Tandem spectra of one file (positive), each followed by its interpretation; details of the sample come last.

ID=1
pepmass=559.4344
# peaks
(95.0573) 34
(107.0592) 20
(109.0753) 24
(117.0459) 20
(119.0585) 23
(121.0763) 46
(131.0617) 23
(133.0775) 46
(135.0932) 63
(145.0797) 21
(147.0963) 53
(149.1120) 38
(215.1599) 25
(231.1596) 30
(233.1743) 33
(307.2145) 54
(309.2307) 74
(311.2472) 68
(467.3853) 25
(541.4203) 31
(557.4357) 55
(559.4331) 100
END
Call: Unknown. tR 526 s.

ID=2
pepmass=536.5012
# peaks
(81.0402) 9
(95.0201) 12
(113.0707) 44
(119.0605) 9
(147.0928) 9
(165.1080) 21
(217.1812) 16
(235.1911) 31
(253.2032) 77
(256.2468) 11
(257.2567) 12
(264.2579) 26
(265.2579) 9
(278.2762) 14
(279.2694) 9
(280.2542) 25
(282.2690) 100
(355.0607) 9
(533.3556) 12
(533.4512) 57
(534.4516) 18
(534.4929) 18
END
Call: By mass alone: 119.0605 C7H7N2+, 113.0707 C5H9N2O+. tR 647 s.

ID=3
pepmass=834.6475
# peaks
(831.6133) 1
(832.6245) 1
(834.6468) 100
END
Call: Ion formula probably C47H89NNaO9+. Another ion of the same compound would help confirm this. tR 672 s.

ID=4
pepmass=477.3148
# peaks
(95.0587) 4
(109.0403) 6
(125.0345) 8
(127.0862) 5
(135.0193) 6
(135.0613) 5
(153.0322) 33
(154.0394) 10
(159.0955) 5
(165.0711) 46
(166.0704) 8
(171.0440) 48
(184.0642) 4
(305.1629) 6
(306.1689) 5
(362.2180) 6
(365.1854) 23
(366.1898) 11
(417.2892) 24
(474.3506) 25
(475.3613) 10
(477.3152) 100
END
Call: By mass alone: 127.0862 C6H11N2O+, 125.0345 C5H5N2O2+. tR 522 s.

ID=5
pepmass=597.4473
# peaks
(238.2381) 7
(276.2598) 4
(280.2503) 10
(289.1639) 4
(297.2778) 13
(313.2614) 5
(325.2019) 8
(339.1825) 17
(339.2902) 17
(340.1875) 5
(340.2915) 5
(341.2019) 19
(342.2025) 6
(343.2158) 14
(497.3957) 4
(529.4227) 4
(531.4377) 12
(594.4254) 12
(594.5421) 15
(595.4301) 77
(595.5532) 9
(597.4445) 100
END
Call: Ranked ion formulas (unconfirmed): C33H61N2O7+, score 0.53. Top candidate: [M+H]+ of C33H60N2O7. If C33H61N2O7+: assigned ions: 531.4377 C29H59N2O6+, 529.4227 C29H57N2O6+, 497.3957 C28H53N2O5+, 339.2902 C21H39O3+, 325.2019 C18H29O5+, 297.2778 C19H37O2+, 289.1639 C14H25O6+. tR 592 s.

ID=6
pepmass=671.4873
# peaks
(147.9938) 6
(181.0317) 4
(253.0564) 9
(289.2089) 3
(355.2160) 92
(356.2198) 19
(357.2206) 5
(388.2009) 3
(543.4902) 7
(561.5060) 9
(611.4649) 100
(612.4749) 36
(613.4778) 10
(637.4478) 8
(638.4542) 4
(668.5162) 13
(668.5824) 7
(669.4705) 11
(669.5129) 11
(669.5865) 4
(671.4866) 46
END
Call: Tentatively Uvaricin, CCCCCCCCCCC(OC(C)=O)C1CCC(C2CCC(C(O)CCCCCCCCCCCCC3=CC(C)OC3=O)O2)O1 or a related isomer (C39H68O7, [M+Na]+). tR 601 s.

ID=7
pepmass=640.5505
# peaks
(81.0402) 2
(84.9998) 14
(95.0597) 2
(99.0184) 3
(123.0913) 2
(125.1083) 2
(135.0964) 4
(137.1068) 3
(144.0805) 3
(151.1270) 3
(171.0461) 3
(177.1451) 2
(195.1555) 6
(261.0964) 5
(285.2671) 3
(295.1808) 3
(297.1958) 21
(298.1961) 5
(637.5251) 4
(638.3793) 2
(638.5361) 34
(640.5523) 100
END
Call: By mass alone: 144.0805 C10H10N+, 137.1068 C8H13N2+, 123.0913 C7H11N2+, 99.0184 C3H3N2O2+. tR 673 s.

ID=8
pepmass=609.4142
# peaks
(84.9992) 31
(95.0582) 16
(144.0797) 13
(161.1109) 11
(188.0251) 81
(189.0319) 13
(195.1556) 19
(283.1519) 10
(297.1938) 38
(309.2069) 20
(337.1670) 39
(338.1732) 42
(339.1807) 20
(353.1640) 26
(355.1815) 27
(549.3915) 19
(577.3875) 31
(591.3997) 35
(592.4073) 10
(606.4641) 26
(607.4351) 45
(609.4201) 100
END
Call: Precursor loses CH4O to 577.3875, C2H4O2 to 549.3915. tR 584 s.

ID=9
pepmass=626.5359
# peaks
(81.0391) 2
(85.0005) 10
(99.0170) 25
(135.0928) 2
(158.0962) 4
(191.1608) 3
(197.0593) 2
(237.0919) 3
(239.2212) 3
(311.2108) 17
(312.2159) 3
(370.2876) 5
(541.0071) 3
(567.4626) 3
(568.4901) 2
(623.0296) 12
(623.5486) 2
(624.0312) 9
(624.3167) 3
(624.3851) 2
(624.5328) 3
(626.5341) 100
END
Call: Precursor loses C3H9N to 567.4626. By mass alone: 158.0962 C11H12N+. tR 711 s.

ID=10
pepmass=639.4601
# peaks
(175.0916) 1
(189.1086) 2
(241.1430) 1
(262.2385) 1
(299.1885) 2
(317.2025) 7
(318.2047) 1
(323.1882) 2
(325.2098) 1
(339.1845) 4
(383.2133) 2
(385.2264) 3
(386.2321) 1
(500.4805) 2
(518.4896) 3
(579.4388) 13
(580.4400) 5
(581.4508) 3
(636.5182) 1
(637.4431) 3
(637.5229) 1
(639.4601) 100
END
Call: Ion formula probably C38H64NaO6+. tR 598 s.

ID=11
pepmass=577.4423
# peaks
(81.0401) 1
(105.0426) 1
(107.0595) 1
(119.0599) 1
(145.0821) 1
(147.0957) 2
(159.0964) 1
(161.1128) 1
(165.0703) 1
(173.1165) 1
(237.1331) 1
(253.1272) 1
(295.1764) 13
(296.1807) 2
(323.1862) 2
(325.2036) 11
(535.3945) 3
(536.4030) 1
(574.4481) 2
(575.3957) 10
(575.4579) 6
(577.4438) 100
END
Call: Precursor loses C3H6 to 535.3945. By mass alone: 119.0599 C7H7N2+. tR 609 s.

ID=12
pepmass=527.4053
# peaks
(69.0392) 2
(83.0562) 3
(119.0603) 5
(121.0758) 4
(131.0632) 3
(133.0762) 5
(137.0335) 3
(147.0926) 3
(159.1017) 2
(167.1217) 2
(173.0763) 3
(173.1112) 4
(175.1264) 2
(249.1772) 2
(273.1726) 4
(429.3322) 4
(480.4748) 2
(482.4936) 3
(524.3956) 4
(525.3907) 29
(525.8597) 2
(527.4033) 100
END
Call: By mass alone: 119.0603 C7H7N2+. tR 570 s.

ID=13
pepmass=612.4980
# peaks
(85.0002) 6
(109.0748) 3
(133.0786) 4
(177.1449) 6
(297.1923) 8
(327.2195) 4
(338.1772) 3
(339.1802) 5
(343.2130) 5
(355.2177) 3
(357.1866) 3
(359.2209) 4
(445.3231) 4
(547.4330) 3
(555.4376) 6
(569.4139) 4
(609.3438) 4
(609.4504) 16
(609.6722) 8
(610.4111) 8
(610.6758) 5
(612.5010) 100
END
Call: No confident match or formula. tR 603 s.

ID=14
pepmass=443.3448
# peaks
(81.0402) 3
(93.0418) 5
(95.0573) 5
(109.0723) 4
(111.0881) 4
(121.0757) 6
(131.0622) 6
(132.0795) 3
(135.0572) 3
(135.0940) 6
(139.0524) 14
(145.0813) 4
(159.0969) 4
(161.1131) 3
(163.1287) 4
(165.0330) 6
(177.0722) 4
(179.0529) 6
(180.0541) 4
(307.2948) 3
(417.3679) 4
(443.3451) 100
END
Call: No confident match or formula. tR 576 s.

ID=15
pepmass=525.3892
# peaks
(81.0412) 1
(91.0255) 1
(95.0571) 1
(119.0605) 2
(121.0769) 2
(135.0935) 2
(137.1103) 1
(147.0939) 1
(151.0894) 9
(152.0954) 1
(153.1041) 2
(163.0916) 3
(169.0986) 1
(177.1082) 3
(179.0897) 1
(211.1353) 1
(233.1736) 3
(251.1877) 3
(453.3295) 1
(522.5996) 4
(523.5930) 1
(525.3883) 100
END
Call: By mass alone: 119.0605 C7H7N2+. tR 578 s.

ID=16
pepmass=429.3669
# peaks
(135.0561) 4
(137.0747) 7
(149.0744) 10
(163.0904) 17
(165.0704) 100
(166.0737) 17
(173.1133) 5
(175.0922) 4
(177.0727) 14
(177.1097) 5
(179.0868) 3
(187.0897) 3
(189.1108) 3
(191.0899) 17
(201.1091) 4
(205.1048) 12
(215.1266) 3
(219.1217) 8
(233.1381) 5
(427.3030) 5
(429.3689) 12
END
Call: By mass alone: 165.0704 C13H9+. tR 582 s.

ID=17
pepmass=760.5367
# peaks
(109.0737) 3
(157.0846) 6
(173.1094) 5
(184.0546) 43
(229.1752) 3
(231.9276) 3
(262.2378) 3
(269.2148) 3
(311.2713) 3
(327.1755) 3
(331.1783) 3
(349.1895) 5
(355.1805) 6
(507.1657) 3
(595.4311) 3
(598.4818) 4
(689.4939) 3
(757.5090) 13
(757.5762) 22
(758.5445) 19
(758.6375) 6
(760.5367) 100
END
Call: Precursor loses C6H10O5 to 598.4818. tR 550 s.

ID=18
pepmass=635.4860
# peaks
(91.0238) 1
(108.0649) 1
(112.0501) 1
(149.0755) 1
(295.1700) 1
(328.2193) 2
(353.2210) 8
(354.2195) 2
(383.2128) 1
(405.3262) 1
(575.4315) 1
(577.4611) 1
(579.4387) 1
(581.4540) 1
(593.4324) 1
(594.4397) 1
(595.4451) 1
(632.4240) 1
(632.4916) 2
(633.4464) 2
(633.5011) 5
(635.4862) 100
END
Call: Precursor loses 3 H2O to 581.4540. By mass alone: 112.0501 C4H6N3O+. tR 621 s.

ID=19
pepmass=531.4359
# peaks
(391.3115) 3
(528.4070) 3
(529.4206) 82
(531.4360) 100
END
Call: Ranked ion formulas (unconfirmed): C29H59N2O6+, score 0.17. tR 609 s.

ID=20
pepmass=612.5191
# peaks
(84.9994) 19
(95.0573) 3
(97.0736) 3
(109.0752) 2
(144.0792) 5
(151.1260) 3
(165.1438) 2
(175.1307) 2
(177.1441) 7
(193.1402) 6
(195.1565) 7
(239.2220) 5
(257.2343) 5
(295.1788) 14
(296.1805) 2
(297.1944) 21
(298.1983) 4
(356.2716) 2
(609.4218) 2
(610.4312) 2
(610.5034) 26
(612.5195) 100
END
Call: Not annotated. tR 540 s.

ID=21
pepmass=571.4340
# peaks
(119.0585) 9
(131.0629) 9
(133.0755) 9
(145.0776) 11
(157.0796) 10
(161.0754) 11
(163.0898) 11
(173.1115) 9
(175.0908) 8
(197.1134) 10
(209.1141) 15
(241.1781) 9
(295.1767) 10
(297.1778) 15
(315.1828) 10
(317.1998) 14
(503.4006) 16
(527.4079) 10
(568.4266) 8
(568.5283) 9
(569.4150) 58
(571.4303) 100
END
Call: Unknown. tR 579 s.

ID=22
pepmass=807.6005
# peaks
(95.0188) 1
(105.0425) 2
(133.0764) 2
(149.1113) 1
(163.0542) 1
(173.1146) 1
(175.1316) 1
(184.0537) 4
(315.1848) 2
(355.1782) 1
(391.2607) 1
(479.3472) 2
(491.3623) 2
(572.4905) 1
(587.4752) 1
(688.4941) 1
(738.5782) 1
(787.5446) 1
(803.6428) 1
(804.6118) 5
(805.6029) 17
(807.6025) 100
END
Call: No confident match or formula. tR 626 s.

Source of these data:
Source: Sarcophyton glaucum
MS platform: maXis
Sample metadata: extract: dichloromethane-methanol (1:1); material: soft coral, dried; method: C18 reverse phase, ESI positive, maXis; setting: marine, 5-30 m depth
Dataset: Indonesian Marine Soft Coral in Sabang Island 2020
